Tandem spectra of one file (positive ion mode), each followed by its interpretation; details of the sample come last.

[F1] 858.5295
81.073 100
125.096 119 C8H13O+
184.074 368
207.995 999
264.919 109
305.982 365
465.319 97
520.508 175
568.196 87
597.489 147 C39H65O4+
599.511 259
600.512 91
651.537 315
651.581 140
673.529 265
674.525 219
797.510 194
810.797 91
856.477 134
856.592 453
856.768 103
858.518 631 C46H78NNaO10P+ (precursor)
Interpretation: Probably PS 40:6, C46H78NO10P, as [M+Na]+. This ion alone may not settle the call. (p = 0.77). Retention 9.6 min.

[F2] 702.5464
95.084 134
121.102 100 C9H13+
184.070 999
185.078 94
292.302 125
311.260 134
313.225 107
313.271 414 C19H37O3+
314.283 289 C22H36N+
339.286 509 C21H39O3+
340.290 189
364.263 177
365.271 137
375.219 116
390.275 286 C20H41NO4P+
391.290 125
436.284 143 C21H43NO6P+
462.295 171 C23H45NO6P+
561.524 378 C37H69O3+
562.550 97
665.801 113
702.544 962 C39H77NO7P+ (precursor)
Interpretation: Tentative composition C39H77NO7P+. Likely class: Glycerophospholipids. (p = 0.78). Retention 9.6 min.

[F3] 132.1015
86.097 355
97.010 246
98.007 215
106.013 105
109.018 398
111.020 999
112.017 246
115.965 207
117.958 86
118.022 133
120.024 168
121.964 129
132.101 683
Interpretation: Tentative composition C6H14NO2+. Some main peaks are unassigned, so the spectrum may be mixed. Retention 9.6 min.

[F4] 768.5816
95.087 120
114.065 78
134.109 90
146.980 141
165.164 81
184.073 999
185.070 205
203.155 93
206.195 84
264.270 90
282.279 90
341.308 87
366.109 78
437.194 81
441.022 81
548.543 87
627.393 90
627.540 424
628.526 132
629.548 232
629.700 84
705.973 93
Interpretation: No annotation. Retention 9.6 min.

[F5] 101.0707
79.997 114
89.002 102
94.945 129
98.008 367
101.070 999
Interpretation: Tentative composition C4H9N2O+. Retention 9.7 min.

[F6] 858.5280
163.147 114
184.076 672 C12H10NO+
185.081 121
207.997 999 C3H8NNaO6P+
262.936 124
305.977 569
313.274 174 C19H37O3+
325.308 174 C21H41O2+
599.511 188
599.544 195
651.532 412
652.521 199
673.520 302
674.514 416
675.521 139
677.563 139
771.492 217
797.515 188
855.467 117
856.470 213
856.515 210
858.519 839
Interpretation: A weak lead: PS 40:6, C46H78NO10P, [M+Na]+. (p = 0.57). Retention 9.7 min.

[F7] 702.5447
81.063 121
97.064 288 C6H9O+
135.114 185
149.132 106 C11H17+
176.033 102 C9H6NO3+
184.073 999 C5H15NO4P+
185.072 212
199.019 136
209.122 136
249.135 102
257.253 201
266.266 98
268.811 106
279.273 227
293.313 98
313.269 851
314.274 269
339.286 216 C21H39O3+
390.279 284 C20H41NO4P+
561.518 265
579.974 159
702.542 866 C39H77NO7P+ (precursor)
Interpretation: Tentative composition C39H77NO7P+. Likely class: Glycerophospholipids. (p = 0.79). Retention 9.7 min.

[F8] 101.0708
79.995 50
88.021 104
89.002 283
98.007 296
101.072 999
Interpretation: Tentative composition C4H9N2O+. This scan alone may not settle the call. Retention 9.7 min.

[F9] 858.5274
133.102 127 C10H13+
146.979 107
184.073 491 C5H15NO4P+
207.997 999
246.904 97
285.204 114 C16H29O4+
286.003 97
305.980 551
306.986 267
361.279 157
577.523 117
599.507 267
600.503 164
651.548 227 C47H71O+
652.544 117
673.513 474
674.521 304
854.446 117
855.472 117
856.478 538
856.577 869
858.518 942 C48H77NO10P+ (precursor)
Interpretation: Tentative composition C48H77NO10P+. (p = 0.57). Retention 9.7 min.

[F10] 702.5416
83.086 67 C6H11+
97.101 58 C7H13+
121.115 73
125.130 58
163.076 67 C10H11O2+
184.074 999
185.071 88
218.018 54
227.113 56
279.275 56
292.300 80 C20H38N+
308.290 71
311.259 73 C19H35O3+
313.273 563 C19H37O3+
314.268 54 C18H36NO3+
339.294 200
390.270 223
462.290 86
561.527 331 C37H69O3+
562.502 58
700.970 64
702.547 363 C39H77NO7P+ (precursor)
Interpretation: Tentative composition C39H77NO7P+. Likely class: Glycerophospholipids. (p = 0.83). Retention 9.7 min.

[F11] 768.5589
107.964 53
171.994 54
175.149 58
184.073 999 C5H15NO4P+
185.078 49
202.984 47
217.102 47 C17H13+
228.999 56
267.267 47 C18H35O+
322.134 45
327.810 56
360.325 68 C24H42NO+
461.262 51 C23H42O7P+
504.340 69 C26H51NO6P+
577.514 51
627.464 47
627.534 239 C41H71O4+
628.528 92 C40H70NO4+
629.548 131 C41H73O4+
630.550 113
766.530 62
766.585 90
Interpretation: Tentative composition C43H79NO8P+. Likely class: Glycerophospholipids. (p = 0.54). Retention 9.8 min.

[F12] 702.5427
97.067 137
117.962 116
146.885 102
184.073 999 C5H15NO4P+
185.076 109
209.127 140
257.251 144
265.253 98 C18H33O+
266.241 102
313.275 417
314.279 260
339.290 456 C21H39O3+
340.291 214
363.914 102
365.266 133 C22H37O4+
390.270 238
393.300 109 C24H41O4+
561.517 214
562.519 179 C36H68NO3+
563.540 151 C37H71O3+
627.501 154
702.542 666 C39H77NO7P+ (precursor)
Interpretation: Tentative composition C39H77NO7P+. Likely class: Glycerophospholipids. (p = 0.81). Retention 9.8 min.

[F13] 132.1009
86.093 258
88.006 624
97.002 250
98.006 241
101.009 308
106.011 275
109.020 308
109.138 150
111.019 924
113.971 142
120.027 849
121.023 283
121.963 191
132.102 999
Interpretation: The ion is C6H14NO2+. This scan alone may not settle the call. Some main peaks are unassigned, so the spectrum may be mixed. Retention 9.8 min.

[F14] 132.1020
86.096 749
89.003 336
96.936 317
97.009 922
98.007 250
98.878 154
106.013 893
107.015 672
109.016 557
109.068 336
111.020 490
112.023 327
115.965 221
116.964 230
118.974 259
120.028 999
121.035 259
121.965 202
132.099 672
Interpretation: Mass differences fit CH2O2 to 86.096. Retention 9.8 min.

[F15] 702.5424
83.083 93
95.085 106 C7H11+
121.101 175 C9H13+
123.116 113 C9H15+
161.133 93 C12H17+
184.073 999 C5H15NO4P+
185.077 100
214.949 103
239.233 110
282.272 127
313.273 566 C19H37O3+
314.284 271 C22H36N+
339.286 700 C21H39O3+
365.269 103 C22H37O4+
390.274 391 C20H41NO4P+
546.123 96
561.521 508 C37H69O3+
561.564 130
562.516 96 C36H68NO3+
564.544 103
700.445 117
702.548 529 C39H77NO7P+ (precursor)
Interpretation: Tentative composition C39H77NO7P+. Likely class: Glycerophospholipids. (p = 0.81). Retention 9.8 min.

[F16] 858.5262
117.070 65 C9H9+
153.038 69
184.075 258 C12H10NO+
207.996 632
249.992 127
260.918 95
303.991 97
305.981 999
306.984 311
443.251 85
457.234 79
478.341 87
548.300 71
599.505 133
600.500 83
604.262 73 C29H44NNaO9P+
673.516 174
677.556 71
772.561 67
856.475 609
856.582 137
858.524 571 C46H78NNaO10P+ (precursor)
Interpretation: A weak lead: PS 40:6, C46H78NO10P, [M+Na]+. This scan alone may not settle the call. (p = 0.62). Retention 9.8 min.

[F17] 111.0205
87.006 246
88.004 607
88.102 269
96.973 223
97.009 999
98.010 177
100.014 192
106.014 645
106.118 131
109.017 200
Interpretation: Tentative composition C2H8O3P+. This scan alone may not settle the call. Some main peaks are unassigned, so the spectrum may be mixed. Retention 9.9 min.

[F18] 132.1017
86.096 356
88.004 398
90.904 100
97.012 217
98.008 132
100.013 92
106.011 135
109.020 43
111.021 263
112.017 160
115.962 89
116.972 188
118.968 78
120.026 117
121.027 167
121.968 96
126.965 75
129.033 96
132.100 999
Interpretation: Mass differences fit CH2O2 to 86.096. Retention 9.9 min.

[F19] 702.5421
109.104 82
147.020 114 C5H8O3P+
184.074 999 C5H15NO4P+
185.086 88
236.241 85
265.256 93
285.244 91 C17H33O3+
292.308 111
299.064 93
311.256 114 C19H35O3+
311.323 111
313.276 479
314.276 117
315.283 85
339.288 353 C21H39O3+
364.253 190
390.276 123 C20H41NO4P+
391.280 102
561.522 216 C37H69O3+
562.527 111 C33H73NO3P+
579.993 93
702.542 628 C39H77NO7P+ (precursor)
Interpretation: Tentative composition C39H77NO7P+. Likely class: Glycerophospholipids. (p = 0.81). Retention 9.9 min.

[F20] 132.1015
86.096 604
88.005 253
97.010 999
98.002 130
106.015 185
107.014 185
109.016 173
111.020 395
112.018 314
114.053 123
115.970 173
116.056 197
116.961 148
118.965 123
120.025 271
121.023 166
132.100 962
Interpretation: Mass differences fit CH2O2 to 86.096. Retention 9.9 min.

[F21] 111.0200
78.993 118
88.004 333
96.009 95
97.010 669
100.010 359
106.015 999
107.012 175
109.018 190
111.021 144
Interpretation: Tentative composition C2H8O3P+. This scan alone may not settle the call. Some main peaks are unassigned, so the spectrum may be mixed. Retention 9.9 min.

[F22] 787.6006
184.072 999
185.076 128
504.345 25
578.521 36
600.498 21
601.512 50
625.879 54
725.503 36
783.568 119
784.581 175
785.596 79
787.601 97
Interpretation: Tentative composition C44H85NO8P+. Likely class: Glycerophospholipids. The selected precursor is its M+1 isotope peak. (p = 0.89). Retention 10.0 min.

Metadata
Acquired on: maXis
Run type: blank
Title: CalTech murine model autism study
Tags: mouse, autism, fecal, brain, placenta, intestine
